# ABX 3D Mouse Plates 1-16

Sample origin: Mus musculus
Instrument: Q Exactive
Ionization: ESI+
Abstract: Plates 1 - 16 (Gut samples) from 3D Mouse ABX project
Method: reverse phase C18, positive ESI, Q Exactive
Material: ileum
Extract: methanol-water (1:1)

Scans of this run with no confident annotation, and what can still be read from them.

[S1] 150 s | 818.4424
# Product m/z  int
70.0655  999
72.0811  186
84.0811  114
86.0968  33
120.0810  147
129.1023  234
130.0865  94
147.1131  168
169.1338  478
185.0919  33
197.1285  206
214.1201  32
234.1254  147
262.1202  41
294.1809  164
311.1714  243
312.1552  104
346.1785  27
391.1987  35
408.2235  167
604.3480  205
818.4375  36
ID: Tentatively CC(C)C(N)C(=O)NC(CC(=O)O)C(=O)N1CCCC1C(=O)NC(C(=O)NC(CC(N)=O)C(=O)NC(Cc1ccccc1)C(=O)NC(CCCCN)C(=O)O)C(C)C or a related isomer (C38H59N9O11, [M+H]+).
Chance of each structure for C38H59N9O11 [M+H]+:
  CC(C)C(N)C(=O)NC(CC(=O)O)C(=O)N1CCCC1C(=O)NC(C(=O)NC(CC(N)=O)C(=O)NC(Cc1ccccc1)C(=O)NC(CCCCN)C(=O)O)C(C)C (0.62)
  other (0.38)
Peak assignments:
  818.4375 precursor
  312.1552 C14H22N3O5+
  294.1809 C15H24N3O3+
  234.1254 C14H18O3+•
  197.1285 C10H17N2O2+
  169.1338 C9H17N2O+
  147.1131 C6H15N2O2+
  130.0865 C6H12NO2+
  120.0810 C8H10N+
  84.0811 C5H10N+
  72.0811 C4H10N+
  70.0655 C4H8N+

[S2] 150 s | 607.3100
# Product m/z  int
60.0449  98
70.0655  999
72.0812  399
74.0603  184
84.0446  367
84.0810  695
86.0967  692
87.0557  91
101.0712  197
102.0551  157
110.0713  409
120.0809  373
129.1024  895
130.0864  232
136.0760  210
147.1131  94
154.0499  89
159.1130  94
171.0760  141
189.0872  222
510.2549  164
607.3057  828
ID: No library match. No confident formula. Small ions: 171.0760 C7H11N2O3+, 159.1130 C7H15N2O2+, 147.1131 C6H15N2O2+, 136.0760 C8H10NO+, 130.0864 C6H12NO2+, 120.0809 C8H10N+, 110.0713 C5H8N3+, 102.0551 C4H8NO2+, 101.0712 C4H9N2O+, 87.0557 C3H7N2O+, 86.0967 C5H12N+, 84.0810 C5H10N+, 84.0446 C4H6NO+, 74.0603 C3H8NO+, 72.0812 C4H10N+, 70.0655 C4H8N+, 60.0449 C2H6NO+. Commonly read as 136.0760 (tyrosine immonium), 120.0809 (phenylalanine immonium), 110.0713 (histidine immonium), though other structures fit.

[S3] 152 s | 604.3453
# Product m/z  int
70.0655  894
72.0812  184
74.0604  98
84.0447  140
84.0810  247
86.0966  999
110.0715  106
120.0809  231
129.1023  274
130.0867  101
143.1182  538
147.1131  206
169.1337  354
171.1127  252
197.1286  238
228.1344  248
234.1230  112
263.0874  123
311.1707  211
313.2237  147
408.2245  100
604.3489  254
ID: Likely formula C29H45N7O7 ([M+H]+, ion C29H46N7O7+). Class: Polypeptides. This scan alone may not settle the call.
Chance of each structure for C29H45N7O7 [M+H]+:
  CC(C)C(NC(=O)C1CCCN1)C(=O)NC(CC(N)=O)C(=O)NC(Cc1ccccc1)C(=O)NC(CCCCN)C(=O)O (in silico) (0.16)
  other (0.84)
Peak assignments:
  604.3489 precursor
  408.2245 C19H30N5O5+
  313.2237 C15H29N4O3+
  263.0874 C9H15N2O7+
  228.1344 C10H18N3O3+
  197.1286 C10H17N2O2+
  171.1127 C8H15N2O2+
  169.1337 C9H17N2O+
  147.1131 C6H15N2O2+
  143.1182 C7H15N2O+
  130.0867 C6H12NO2+
  120.0809 C8H10N+
  110.0715 C5H8N3+
  86.0966 C5H12N+
  84.0810 C5H10N+
  84.0447 C4H6NO+
  74.0604 C3H8NO+
  72.0812 C4H10N+
  70.0655 C4H8N+

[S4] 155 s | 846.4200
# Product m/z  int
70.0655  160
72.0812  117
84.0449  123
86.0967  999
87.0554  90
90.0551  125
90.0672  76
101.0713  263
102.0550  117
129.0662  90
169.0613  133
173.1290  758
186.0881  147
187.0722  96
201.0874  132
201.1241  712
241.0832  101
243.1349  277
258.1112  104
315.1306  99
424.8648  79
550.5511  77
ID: Likely formula C35H59N9O15 ([M+H]+, ion C35H60N9O15+). Class: Carboxylic acids and derivatives.
Peak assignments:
  201.1241 C9H17N2O3+
  201.0874 C8H13N2O4+
  186.0881 C7H12N3O3+
  173.1290 C8H17N2O2+
  169.0613 C7H9N2O3+
  129.0662 C5H9N2O2+
  102.0550 C4H8NO2+
  101.0713 C4H9N2O+
  90.0551 C3H8NO2+
  87.0554 C3H7N2O+
  86.0967 C5H12N+
  84.0449 C4H6NO+
  72.0812 C4H10N+
  70.0655 C4H8N+

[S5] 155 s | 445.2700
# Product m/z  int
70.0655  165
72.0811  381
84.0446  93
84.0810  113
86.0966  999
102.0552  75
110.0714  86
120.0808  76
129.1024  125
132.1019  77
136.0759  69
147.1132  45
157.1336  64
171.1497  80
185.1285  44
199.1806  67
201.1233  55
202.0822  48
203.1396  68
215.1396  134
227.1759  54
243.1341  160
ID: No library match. Tentative formulas, best first: C25H37N2O5+ (score 0.73, explains 93%). Assuming C25H37N2O5+: peaks explained: 243.1341 C11H19N2O4+, 227.1759 C12H23N2O2+, 215.1396 C10H19N2O3+, 203.1396 C9H19N2O3+, 201.1233 C9H17N2O3+, 199.1806 C11H23N2O+, 185.1285 C9H17N2O2+, 171.1497 C9H19N2O+, 157.1336 C8H17N2O+, 147.1132 C6H15N2O2+, 136.0759 C8H10NO+, 132.1019 C6H14NO2+, 120.0808 C8H10N+, 102.0552 C4H8NO2+, 86.0966 C5H12N+, 84.0810 C5H10N+, 84.0446 C4H6NO+, 72.0811 C4H10N+, 70.0655 C4H8N+.

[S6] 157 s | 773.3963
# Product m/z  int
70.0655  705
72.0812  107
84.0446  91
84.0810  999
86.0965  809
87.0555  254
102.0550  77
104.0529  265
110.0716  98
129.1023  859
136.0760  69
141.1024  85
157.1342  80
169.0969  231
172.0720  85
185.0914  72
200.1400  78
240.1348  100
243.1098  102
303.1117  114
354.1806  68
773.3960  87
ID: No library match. No confident formula. Small ions: 157.1342 C8H17N2O+, 141.1024 C7H13N2O+, 136.0760 C8H10NO+, 110.0716 C5H8N3+, 102.0550 C4H8NO2+, 87.0555 C3H7N2O+, 86.0965 C5H12N+, 84.0810 C5H10N+, 84.0446 C4H6NO+, 72.0812 C4H10N+, 70.0655 C4H8N+. Commonly read as 86.0965 (leucine or isoleucine immonium), 84.0810 (lysine or pipecolate immonium), 70.0655 (proline immonium), though other structures fit.

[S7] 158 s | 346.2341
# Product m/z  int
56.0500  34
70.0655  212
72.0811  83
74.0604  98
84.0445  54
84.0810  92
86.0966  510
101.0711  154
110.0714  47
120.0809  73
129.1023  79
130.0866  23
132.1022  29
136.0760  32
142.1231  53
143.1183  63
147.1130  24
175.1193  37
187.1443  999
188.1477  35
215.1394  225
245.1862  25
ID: Tentatively Thr-Leu-Ile, CCC(C)C(NC(=O)C(CC(C)C)NC(=O)C(N)C(C)O)C(=O)O or a related isomer (C16H31N3O5, [M+H]+).
Chance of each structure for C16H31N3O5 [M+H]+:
  Thr-Ile-Ile, CCC(C)C(NC(=O)C(NC(=O)C(N)C(C)O)C(C)CC)C(=O)O (0.18)
  Thr-Leu-Ile, CCC(C)C(NC(=O)C(CC(C)C)NC(=O)C(N)C(C)O)C(=O)O (0.05)
  Thr-Ile-Leu, CCC(C)C(NC(=O)C(N)C(C)O)C(=O)NC(CC(C)C)C(=O)O (0.04)
  other (0.73)
Peak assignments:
  215.1394 C10H19N2O3+
  187.1443 C9H19N2O2+
  143.1183 C7H15N2O+
  142.1231 C8H16NO+
  120.0809 C8H10N+
  110.0714 C5H8N3+
  101.0711 C4H9N2O+
  86.0966 C5H12N+
  84.0810 C5H10N+
  84.0445 C4H6NO+
  74.0604 C3H8NO+
  72.0811 C4H10N+
  70.0655 C4H8N+

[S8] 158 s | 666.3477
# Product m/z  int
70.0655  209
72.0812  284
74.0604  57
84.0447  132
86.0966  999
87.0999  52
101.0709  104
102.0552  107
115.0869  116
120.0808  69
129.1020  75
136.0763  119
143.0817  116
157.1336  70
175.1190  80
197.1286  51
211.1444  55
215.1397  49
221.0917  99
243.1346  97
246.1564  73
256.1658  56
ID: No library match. No confident formula. Small ions: 157.1336 C8H17N2O+, 143.0817 C6H11N2O2+, 136.0763 C8H10NO+, 120.0808 C8H10N+, 115.0869 C5H11N2O+, 102.0552 C4H8NO2+, 101.0709 C4H9N2O+, 86.0966 C5H12N+, 84.0447 C4H6NO+, 74.0604 C3H8NO+, 72.0812 C4H10N+, 70.0655 C4H8N+. Commonly read as 86.0966 (leucine or isoleucine immonium), 70.0655 (proline immonium), though other structures fit.

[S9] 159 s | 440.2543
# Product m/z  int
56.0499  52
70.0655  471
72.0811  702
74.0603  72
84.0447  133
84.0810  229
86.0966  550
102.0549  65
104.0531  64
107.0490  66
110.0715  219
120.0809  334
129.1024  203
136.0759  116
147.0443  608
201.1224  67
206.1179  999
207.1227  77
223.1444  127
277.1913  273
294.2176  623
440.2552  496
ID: Likely formula C25H33N3O4 ([M+H]+, ion C25H34N3O4+).
Chance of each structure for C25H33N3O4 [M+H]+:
  O=C(C=Cc1ccc(O)cc1)NCCCCNCCCNC(=O)CCc1ccc(O)cc1 (in silico) (0.06)
  NCCCCN(CCCNC(=O)CCc1ccc(O)cc1)C(=O)C=Cc1ccc(O)cc1 (in silico) (0.04)
  other (0.90)
Peak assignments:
  440.2552 precursor
  294.2176 C16H28N3O2+
  277.1913 C16H25N2O2+
  223.1444 C12H19N2O2+
  206.1179 C12H16NO2+
  147.0443 C9H7O2+
  136.0759 C8H10NO+
  120.0809 C8H10N+
  110.0715 C5H8N3+
  107.0490 C7H7O+
  102.0549 C4H8NO2+
  86.0966 C5H12N+
  84.0810 C5H10N+
  84.0447 C4H6NO+
  74.0603 C3H8NO+
  72.0811 C4H10N+
  70.0655 C4H8N+
  56.0499 C3H6N+

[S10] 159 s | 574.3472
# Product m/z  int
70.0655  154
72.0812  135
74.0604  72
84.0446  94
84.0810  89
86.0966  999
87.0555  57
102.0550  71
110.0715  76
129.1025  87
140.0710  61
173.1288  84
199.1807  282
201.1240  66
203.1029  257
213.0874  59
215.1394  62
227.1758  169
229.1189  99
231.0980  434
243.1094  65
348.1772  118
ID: Likely formula C26H47N5O9 ([M+H]+, ion C26H48N5O9+).
Peak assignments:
  348.1772 C14H26N3O7+
  243.1094 C9H15N4O4+
  231.0980 C9H15N2O5+
  229.1189 C10H17N2O4+
  227.1758 C12H23N2O2+
  215.1394 C10H19N2O3+
  213.0874 C9H13N2O4+
  203.1029 C8H15N2O4+
  201.1240 C9H17N2O3+
  199.1807 C11H23N2O+
  173.1288 C8H17N2O2+
  140.0710 C7H10NO2+
  110.0715 C5H8N3+
  102.0550 C4H8NO2+
  87.0555 C3H7N2O+
  86.0966 C5H12N+
  84.0810 C5H10N+
  84.0446 C4H6NO+
  74.0604 C3H8NO+
  72.0812 C4H10N+
  70.0655 C4H8N+

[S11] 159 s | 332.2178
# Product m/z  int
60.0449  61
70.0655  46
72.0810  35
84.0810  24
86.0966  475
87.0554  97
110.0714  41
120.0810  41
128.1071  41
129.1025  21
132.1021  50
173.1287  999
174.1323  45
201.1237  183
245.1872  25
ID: Tentatively Ser-Ile-Leu, CCC(C)C(NC(=O)C(N)CO)C(=O)NC(CC(C)C)C(=O)O or a related isomer (C15H29N3O5, [M+H]+).
Chance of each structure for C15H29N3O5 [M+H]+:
  Ser-Ile-Ile, CCC(C)C(NC(=O)C(NC(=O)C(N)CO)C(C)CC)C(=O)O (0.16)
  Ser-Ile-Leu, CCC(C)C(NC(=O)C(N)CO)C(=O)NC(CC(C)C)C(=O)O (0.10)
  Ser-Leu-Leu, CC(C)CC(NC(=O)C(CC(C)C)NC(=O)C(N)CO)C(=O)O (0.04)
  Ser-Leu-Ile, CCC(C)C(NC(=O)C(CC(C)C)NC(=O)C(N)CO)C(=O)O (0.04)
  other (0.66)
Peak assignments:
  201.1237 C9H17N2O3+
  173.1287 C8H17N2O2+
  132.1021 C6H14NO2+
  128.1071 C7H14NO+
  120.0810 C8H10N+
  110.0714 C5H8N3+
  87.0554 C3H7N2O+
  86.0966 C5H12N+
  70.0655 C4H8N+
  60.0449 C2H6NO+

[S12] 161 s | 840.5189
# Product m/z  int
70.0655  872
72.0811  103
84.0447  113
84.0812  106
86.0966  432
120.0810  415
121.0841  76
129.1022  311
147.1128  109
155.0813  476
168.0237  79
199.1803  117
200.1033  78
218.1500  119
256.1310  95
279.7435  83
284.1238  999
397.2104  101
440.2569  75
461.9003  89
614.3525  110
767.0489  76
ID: Likely formula C39H69N9O11 ([M+H]+, ion C39H70N9O11+).
Peak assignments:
  284.1238 C12H18N3O5+
  256.1310 C12H14N7+
  218.1500 C9H20N3O3+
  200.1033 C8H14N3O3+
  199.1803 C11H23N2O+
  155.0813 C7H11N2O2+
  147.1128 C6H15N2O2+
  120.0810 C8H10N+
  86.0966 C5H12N+
  84.0812 C5H10N+
  84.0447 C4H6NO+
  72.0811 C4H10N+
  70.0655 C4H8N+

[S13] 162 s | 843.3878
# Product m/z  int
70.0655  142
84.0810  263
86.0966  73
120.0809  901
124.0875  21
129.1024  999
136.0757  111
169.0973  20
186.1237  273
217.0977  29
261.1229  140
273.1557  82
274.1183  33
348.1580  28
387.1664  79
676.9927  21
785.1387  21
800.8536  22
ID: Ion formula probably C39H55N8O13+.
Peak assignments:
  273.1557 C11H21N4O4+
  261.1229 C14H17N2O3+
  186.1237 C8H16N3O2+
  136.0757 C8H10NO+
  120.0809 C8H10N+
  86.0966 C5H12N+
  84.0810 C5H10N+
  70.0655 C4H8N+

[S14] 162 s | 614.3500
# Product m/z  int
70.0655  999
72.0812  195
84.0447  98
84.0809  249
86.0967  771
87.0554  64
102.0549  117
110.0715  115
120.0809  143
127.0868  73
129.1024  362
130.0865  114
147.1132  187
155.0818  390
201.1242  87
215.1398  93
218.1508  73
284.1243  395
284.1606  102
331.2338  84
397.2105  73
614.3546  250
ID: Ion formula probably C27H48N7O9+.
Peak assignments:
  614.3546 precursor
  331.2338 C15H31N4O4+
  284.1606 C13H22N3O4+
  284.1243 C12H18N3O5+
  218.1508 C9H20N3O3+
  215.1398 C10H19N2O3+
  201.1242 C9H17N2O3+
  155.0818 C7H11N2O2+
  147.1132 C6H15N2O2+
  130.0865 C6H12NO2+
  127.0868 C6H11N2O+
  120.0809 C8H10N+
  110.0715 C5H8N3+
  102.0549 C4H8NO2+
  87.0554 C3H7N2O+
  86.0967 C5H12N+
  84.0809 C5H10N+
  84.0447 C4H6NO+
  72.0812 C4H10N+
  70.0655 C4H8N+

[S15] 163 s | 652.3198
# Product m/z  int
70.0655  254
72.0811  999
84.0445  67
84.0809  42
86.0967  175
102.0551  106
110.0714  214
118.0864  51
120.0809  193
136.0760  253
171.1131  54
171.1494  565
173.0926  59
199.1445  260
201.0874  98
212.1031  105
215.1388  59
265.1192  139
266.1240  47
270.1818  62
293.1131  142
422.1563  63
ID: Likely formula C30H45N5O11 ([M+H]+, ion C30H46N5O11+). This scan alone may not settle the call.
Peak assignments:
  422.1563 C19H24N3O8+
  293.1131 C14H17N2O5+
  270.1818 C13H24N3O3+
  265.1192 C13H17N2O4+
  215.1388 C10H19N2O3+
  212.1031 C9H14N3O3+
  201.0874 C8H13N2O4+
  199.1445 C10H19N2O2+
  173.0926 C7H13N2O3+
  171.1494 C9H19N2O+
  171.1131 C8H15N2O2+
  136.0760 C8H10NO+
  120.0809 C8H10N+
  118.0864 C5H12NO2+
  110.0714 C5H8N3+
  102.0551 C4H8NO2+
  86.0967 C5H12N+
  84.0809 C5H10N+
  84.0445 C4H6NO+
  72.0811 C4H10N+
  70.0655 C4H8N+

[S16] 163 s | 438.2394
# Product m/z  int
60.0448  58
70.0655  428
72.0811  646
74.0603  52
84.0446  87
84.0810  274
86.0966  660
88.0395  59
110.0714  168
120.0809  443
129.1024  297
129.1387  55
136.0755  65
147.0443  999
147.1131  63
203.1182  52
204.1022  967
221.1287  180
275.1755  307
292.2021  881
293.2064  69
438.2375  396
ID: Tentatively Dicoumaroyl Spermidine, O=C(C=Cc1ccc(O)cc1)NCCCCNCCCNC(=O)C=Cc1ccc(O)cc1 or a related isomer (C25H31N3O4, [M+H]+).
Chance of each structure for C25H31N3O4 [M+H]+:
  Dicoumaroyl Spermidine, O=C(C=Cc1ccc(O)cc1)NCCCCNCCCNC(=O)C=Cc1ccc(O)cc1 (0.50)
  O=C1CC(c2ccc(O)cc2)NCCCN(C(=O)C=Cc2ccc(O)cc2)CCCCN1 (0.09)
  O=C1CC(c2ccc(O)cc2)NCCCCN(C(=O)C=Cc2ccc(O)cc2)CCCN1 (in silico) (0.03)
  other (0.38)
Peak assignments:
  438.2375 precursor
  292.2021 C16H26N3O2+
  275.1755 C16H23N2O2+
  221.1287 C12H17N2O2+
  204.1022 C12H14NO2+
  203.1182 C12H15N2O+
  147.1131 C6H15N2O2+
  147.0443 C9H7O2+
  136.0755 C8H10NO+
  129.1387 C7H17N2+
  120.0809 C8H10N+
  110.0714 C5H8N3+
  88.0395 C3H6NO2+
  86.0966 C5H12N+
  84.0810 C5H10N+
  84.0446 C4H6NO+
  74.0603 C3H8NO+
  72.0811 C4H10N+
  70.0655 C4H8N+
  60.0448 C2H6NO+

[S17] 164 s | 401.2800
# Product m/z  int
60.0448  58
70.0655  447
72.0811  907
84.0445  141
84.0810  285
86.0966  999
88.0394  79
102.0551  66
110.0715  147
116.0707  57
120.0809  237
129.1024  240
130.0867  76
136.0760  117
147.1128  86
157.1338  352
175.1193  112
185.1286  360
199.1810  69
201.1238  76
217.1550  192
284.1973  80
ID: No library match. Tentative formulas, best first: C24H37N2O3+ (score 0.64, explains 89%). Top candidate: [M+H]+ of C24H36N2O3. Assuming C24H37N2O3+: assigned ions: 217.1550 C10H21N2O3+, 201.1238 C9H17N2O3+, 199.1810 C11H23N2O+, 185.1286 C9H17N2O2+, 157.1338 C8H17N2O+, 147.1128 C6H15N2O2+, 136.0760 C8H10NO+, 130.0867 C6H12NO2+, 120.0809 C8H10N+, 116.0707 C5H10NO2+, 102.0551 C4H8NO2+, 88.0394 C3H6NO2+, 86.0966 C5H12N+, 84.0810 C5H10N+, 84.0445 C4H6NO+, 72.0811 C4H10N+, 70.0655 C4H8N+, 60.0448 C2H6NO+.

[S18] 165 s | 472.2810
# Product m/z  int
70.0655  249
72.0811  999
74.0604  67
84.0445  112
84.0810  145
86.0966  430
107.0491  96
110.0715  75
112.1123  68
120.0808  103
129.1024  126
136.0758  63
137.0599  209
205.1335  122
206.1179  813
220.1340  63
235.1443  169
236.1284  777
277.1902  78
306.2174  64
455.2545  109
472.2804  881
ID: Likely formula C26H37N3O5 ([M+H]+, ion C26H38N3O5+). Class: Phenols. This scan alone may not settle the call.
Chance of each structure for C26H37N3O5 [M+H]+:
  COc1cc(CCC(=O)NCCCN(CCCCN)C(=O)CCc2ccc(O)cc2)ccc1O (in silico) (0.10)
  COc1cc(CCC(=O)N(CCCCN)CCCNC(=O)CCc2ccc(O)cc2)ccc1O (in silico) (0.04)
  other (0.86)
Peak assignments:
  472.2804 precursor
  455.2545 C26H35N2O5+ loss of NH3
  306.2174 C17H28N3O2+
  277.1902 C16H25N2O2+
  236.1284 C13H18NO3+
  235.1443 C13H19N2O2+
  220.1340 C13H18NO2+
  206.1179 C12H16NO2+
  205.1335 C12H17N2O+
  137.0599 C8H9O2+
  136.0758 C8H10NO+
  120.0808 C8H10N+
  112.1123 C7H14N+
  110.0715 C5H8N3+
  107.0491 C7H7O+
  86.0966 C5H12N+
  84.0810 C5H10N+
  84.0445 C4H6NO+
  74.0604 C3H8NO+
  72.0811 C4H10N+
  70.0655 C4H8N+

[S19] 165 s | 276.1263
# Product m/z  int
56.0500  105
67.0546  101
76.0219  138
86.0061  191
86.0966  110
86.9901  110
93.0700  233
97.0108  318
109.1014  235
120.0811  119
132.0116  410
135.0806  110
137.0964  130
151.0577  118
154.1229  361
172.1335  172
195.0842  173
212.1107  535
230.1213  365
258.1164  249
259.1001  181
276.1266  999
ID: Tentatively 2-(7-carboxyheptyl)-1,3-thiazolidine-4-carboxylic acid, O=C(O)CCCCCCCC1NC(C(=O)O)CS1 (C12H21NO4S, [M+H]+).
Chance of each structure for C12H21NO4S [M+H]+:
  2-(7-carboxyheptyl)-1,3-thiazolidine-4-carboxylic acid, O=C(O)CCCCCCCC1NC(C(=O)O)CS1 (0.68)
  other (0.32)
Peak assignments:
  276.1266 precursor
  259.1001 C12H19O4S+ loss of NH3
  258.1164 C12H20NO3S+ loss of H2O
  230.1213 C11H20NO2S+ loss of CH2O2
  212.1107 C11H18NOS+ loss of CH2O2 + H2O
  195.0842 C11H15OS+ loss of CH7NO3
  172.1335 C9H18NO2+
  154.1229 C9H16NO+
  151.0577 C9H11S+
  137.0964 C9H13O+
  135.0806 C9H11O+
  132.0116 C4H6NO2S+
  120.0811 C8H10N+
  109.1014 C8H13+
  97.0108 C5H5S+
  93.0700 C7H9+
  86.9901 C3H3OS+
  86.0966 C5H12N+
  86.0061 C3H4NS+
  76.0219 C2H6NS+
  67.0546 C5H7+
  56.0500 C3H6N+

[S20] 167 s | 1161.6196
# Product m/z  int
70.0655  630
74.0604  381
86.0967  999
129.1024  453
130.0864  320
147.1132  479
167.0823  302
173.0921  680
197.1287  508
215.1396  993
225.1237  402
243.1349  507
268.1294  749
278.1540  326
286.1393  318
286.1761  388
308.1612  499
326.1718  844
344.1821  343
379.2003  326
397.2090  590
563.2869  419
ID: Ion formula probably C50H89N12O17S+.
Peak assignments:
  286.1393 C12H20N3O5+
  215.1396 C10H19N2O3+
  173.0921 C7H13N2O3+
  147.1132 C6H15N2O2+
  130.0864 C6H12NO2+
  86.0967 C5H12N+
  74.0604 C3H8NO+
  70.0655 C4H8N+

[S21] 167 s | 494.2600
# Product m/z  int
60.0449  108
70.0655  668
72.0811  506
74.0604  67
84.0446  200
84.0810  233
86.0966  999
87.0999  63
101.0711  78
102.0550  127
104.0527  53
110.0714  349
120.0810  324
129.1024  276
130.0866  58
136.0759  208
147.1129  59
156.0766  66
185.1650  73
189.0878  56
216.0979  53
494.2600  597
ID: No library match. No confident formula. Small ions: 156.0766 C6H10N3O2+, 147.1129 C6H15N2O2+, 136.0759 C8H10NO+, 130.0866 C6H12NO2+, 120.0810 C8H10N+, 110.0714 C5H8N3+, 102.0550 C4H8NO2+, 101.0711 C4H9N2O+, 86.0966 C5H12N+, 84.0810 C5H10N+, 84.0446 C4H6NO+, 74.0604 C3H8NO+, 72.0811 C4H10N+, 70.0655 C4H8N+, 60.0449 C2H6NO+. Commonly read as 136.0759 (tyrosine immonium), 120.0810 (phenylalanine immonium), 110.0714 (histidine immonium), though other structures fit.

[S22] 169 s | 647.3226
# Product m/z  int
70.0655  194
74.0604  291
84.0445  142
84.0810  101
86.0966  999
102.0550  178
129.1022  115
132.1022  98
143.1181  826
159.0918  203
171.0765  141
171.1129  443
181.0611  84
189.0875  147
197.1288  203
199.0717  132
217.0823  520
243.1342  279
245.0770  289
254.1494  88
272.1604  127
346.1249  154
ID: Ion formula probably C27H47N6O12+.
Peak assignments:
  346.1249 C13H20N3O8+
  272.1604 C12H22N3O4+
  254.1494 C12H20N3O3+
  245.0770 C9H13N2O6+
  243.1342 C11H19N2O4+
  217.0823 C8H13N2O5+
  199.0717 C8H11N2O4+
  197.1288 C10H17N2O2+
  189.0875 C7H13N2O4+
  181.0611 C8H9N2O3+
  171.1129 C8H15N2O2+
  171.0765 C7H11N2O3+
  159.0918 C10H11N2+
  143.1181 C7H15N2O+
  132.1022 C6H14NO2+
  102.0550 C4H8NO2+
  86.0966 C5H12N+
  84.0810 C5H10N+
  84.0445 C4H6NO+
  74.0604 C3H8NO+
  70.0655 C4H8N+
